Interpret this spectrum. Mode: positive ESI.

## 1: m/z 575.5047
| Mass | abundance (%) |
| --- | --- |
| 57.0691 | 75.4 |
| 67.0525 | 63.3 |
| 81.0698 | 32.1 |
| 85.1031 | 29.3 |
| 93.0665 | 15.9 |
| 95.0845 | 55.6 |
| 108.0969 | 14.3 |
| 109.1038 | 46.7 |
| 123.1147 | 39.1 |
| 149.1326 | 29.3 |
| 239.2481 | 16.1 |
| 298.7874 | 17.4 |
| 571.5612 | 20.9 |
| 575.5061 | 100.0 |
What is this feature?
Best ion formula, uncertain: C37H67O4+. Retention time: 10.3 min.

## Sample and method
Species: Canis lupus familiaris
Material: colon contents (pooled)
Method: LC-QTOF CSH column, positive mode, MS/MS
Data set: Metabolomics Workbench ST000328 - GNPS - Primary metabolites at different points along dog gastrointestinal tract (CSH chromatography)
Keywords: Metabolomics Workbench, ST000328, Metabolomics
